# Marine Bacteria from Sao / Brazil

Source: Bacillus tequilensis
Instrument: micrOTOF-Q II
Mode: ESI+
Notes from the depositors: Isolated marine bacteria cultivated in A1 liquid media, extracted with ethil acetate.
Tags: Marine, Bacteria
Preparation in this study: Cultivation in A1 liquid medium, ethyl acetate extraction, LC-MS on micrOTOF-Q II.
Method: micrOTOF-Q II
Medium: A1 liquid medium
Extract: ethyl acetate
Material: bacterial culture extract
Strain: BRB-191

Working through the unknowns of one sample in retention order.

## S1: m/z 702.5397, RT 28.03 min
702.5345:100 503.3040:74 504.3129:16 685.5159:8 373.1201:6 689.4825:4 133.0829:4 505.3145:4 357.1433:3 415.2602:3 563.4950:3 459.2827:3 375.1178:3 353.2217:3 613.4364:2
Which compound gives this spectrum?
Ranked ion formulas (unconfirmed): C41H72N3O6+ 0.20. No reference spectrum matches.

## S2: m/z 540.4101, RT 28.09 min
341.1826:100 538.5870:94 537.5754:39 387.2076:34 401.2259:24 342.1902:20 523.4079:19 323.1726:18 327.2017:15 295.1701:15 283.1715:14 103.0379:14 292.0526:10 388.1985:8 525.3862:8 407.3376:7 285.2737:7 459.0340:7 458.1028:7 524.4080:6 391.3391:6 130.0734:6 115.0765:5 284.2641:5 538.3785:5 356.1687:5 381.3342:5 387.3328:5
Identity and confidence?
By mass alone: 115.0765 C6H11O2+, 103.0379 C4H7O3+. No confident formula. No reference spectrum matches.

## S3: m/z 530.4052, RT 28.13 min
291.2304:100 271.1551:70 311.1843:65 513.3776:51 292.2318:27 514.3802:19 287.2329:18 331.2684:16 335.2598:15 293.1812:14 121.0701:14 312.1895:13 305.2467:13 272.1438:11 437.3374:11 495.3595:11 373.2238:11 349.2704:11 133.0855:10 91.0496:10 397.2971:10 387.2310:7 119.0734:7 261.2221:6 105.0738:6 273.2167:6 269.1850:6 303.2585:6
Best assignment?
Ion formula probably C29H56NO7+. Estimated probability 0.78.
Peak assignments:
  513.3776: C29H53O7+ (NH3 lost)
  373.2238: C19H33O7+ (C10H23N lost)
  291.2304: C19H31O2+
  287.2329: C20H31O+
  261.2221: C18H29O+

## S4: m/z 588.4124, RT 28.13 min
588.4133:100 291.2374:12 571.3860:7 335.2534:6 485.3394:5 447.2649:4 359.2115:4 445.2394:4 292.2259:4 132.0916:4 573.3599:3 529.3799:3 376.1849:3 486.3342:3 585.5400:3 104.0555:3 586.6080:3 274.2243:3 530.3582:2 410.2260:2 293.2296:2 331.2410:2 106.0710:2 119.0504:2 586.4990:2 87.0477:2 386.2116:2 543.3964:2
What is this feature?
Precursor loses NH3 to 571.3860. No confident formula. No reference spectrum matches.

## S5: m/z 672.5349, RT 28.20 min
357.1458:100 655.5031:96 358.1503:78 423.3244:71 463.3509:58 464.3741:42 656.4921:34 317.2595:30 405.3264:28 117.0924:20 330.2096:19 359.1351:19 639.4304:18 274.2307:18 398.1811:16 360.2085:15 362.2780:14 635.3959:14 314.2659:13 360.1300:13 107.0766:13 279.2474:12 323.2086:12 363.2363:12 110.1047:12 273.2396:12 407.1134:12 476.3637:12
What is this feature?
Precursor loses NH3 to 655.5031. Ranked ion formulas (unconfirmed): C38H75NO6P+ 0.31. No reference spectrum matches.

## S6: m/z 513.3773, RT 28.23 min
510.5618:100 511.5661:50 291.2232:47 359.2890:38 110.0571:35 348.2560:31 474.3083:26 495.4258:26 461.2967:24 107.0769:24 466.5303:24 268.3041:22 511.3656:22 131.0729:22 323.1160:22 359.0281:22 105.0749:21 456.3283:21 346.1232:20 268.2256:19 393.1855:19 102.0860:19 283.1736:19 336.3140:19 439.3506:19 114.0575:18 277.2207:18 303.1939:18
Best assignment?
Ion formula probably C29H53O7+. This ion alone may not settle the call. Some main peaks are unassigned, so the spectrum may be mixed.

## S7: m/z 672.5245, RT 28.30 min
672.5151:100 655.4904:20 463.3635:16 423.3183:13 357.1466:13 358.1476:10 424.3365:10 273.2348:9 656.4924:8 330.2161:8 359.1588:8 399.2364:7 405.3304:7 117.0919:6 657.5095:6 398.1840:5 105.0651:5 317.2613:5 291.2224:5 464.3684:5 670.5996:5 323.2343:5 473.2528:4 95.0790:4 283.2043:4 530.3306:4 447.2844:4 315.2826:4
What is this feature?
Precursor loses NH3 to 655.4904. By mass alone: 117.0919 C6H13O2+. No confident formula. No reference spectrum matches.

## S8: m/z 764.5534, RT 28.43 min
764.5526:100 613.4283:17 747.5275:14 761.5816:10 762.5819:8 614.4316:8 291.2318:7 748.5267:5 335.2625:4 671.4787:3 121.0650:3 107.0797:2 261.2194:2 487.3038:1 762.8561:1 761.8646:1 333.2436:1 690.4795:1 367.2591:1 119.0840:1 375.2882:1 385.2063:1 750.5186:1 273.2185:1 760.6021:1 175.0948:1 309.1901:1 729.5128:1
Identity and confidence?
Precursor loses NH3 to 747.5275. By mass alone: 107.0797 C3H11N2O2+. No confident formula. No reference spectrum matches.

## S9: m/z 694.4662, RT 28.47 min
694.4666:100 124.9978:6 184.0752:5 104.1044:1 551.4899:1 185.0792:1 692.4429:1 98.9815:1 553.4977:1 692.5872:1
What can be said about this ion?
Tentatively the lipid PC 27:1;O2 (C35H68NO10P, [M+H]+). Estimated probability 0.63.
Peak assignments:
  694.4666: C35H69NO10P+ precursor
  184.0752: C12H10NO+
  124.9978: C2H6O4P+

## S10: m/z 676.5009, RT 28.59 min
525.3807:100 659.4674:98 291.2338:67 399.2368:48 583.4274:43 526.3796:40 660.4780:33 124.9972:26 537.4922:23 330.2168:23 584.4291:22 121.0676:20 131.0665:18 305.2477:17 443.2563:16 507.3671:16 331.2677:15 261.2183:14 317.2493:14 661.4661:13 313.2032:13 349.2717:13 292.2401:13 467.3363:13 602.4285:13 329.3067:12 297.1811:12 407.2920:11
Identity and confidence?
Ion formula probably C36H70NO10+. This scan alone may not settle the call. Estimated probability 0.69.
Peak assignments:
  659.4674: C36H67O10+ (NH3 lost)
  602.4285: C32H60NO9+ (C4H10O lost)
  349.2717: C22H37O3+
  317.2493: C21H33O2+
  305.2477: C20H33O2+
  297.1811: C20H25O2+
  261.2183: C18H29O+

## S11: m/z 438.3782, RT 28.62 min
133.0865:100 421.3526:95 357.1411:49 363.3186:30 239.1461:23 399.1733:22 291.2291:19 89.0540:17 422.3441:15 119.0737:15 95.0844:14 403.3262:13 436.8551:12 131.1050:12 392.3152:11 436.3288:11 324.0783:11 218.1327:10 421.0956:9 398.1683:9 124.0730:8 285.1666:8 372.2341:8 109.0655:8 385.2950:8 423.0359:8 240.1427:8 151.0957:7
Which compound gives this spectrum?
Ion formula probably C23H52NO6+. This spectrum alone may not be enough to confirm it. Estimated probability 0.66.
Ranked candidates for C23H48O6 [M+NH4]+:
  2-[2-[2-[2-(2-tridecoxyethoxy)ethoxy]ethoxy]ethoxy]ethanol, CCCCCCCCCCCCCOCCOCCOCCOCCOCCO: 0.17
  none of these: 0.83
Peak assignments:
  422.3441: C22H48NO6+ (CH4 lost)
  421.3526: C23H49O6+ (NH3 lost)
  240.1427: C9H22NO6+ (C14H30 lost)
  239.1461: C10H23O6+ (C13H29N lost)
  151.0957: C6H15O4+
  131.1050: C7H15O2+
  109.0655: C7H9O+
  95.0844: C7H11+

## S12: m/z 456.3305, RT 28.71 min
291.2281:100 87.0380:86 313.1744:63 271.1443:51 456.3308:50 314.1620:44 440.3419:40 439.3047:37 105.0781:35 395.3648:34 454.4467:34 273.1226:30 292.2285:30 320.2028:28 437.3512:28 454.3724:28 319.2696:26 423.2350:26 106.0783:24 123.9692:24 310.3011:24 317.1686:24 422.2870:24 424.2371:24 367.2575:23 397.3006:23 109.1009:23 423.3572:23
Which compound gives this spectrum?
Precursor loses NH3 to 439.3047. By mass alone: 109.1009 C8H13+. No confident formula. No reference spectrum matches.

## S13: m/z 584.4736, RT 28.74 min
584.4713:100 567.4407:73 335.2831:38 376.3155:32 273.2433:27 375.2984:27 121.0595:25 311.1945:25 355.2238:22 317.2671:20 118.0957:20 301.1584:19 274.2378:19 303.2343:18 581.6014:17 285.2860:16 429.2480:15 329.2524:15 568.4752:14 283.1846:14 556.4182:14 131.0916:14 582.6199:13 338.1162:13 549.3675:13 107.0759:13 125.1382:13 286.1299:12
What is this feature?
Precursor loses NH3 to 567.4407. By mass alone: 118.0957 C4H12N3O+. No confident formula. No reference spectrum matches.

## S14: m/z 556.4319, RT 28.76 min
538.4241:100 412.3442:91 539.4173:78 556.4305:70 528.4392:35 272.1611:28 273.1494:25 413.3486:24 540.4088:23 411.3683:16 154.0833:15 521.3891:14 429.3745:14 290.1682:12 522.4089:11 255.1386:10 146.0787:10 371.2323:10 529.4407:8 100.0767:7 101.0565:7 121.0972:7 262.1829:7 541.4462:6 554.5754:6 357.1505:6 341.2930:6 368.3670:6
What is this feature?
Precursor loses H2O + NH3 to 521.3891. By mass alone: 146.0787 C6H12NO3+, 100.0767 C5H10NO+. No confident formula. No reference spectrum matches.

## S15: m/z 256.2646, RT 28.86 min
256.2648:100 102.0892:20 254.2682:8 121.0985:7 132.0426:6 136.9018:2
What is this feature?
Ion formula probably C16H34NO+.
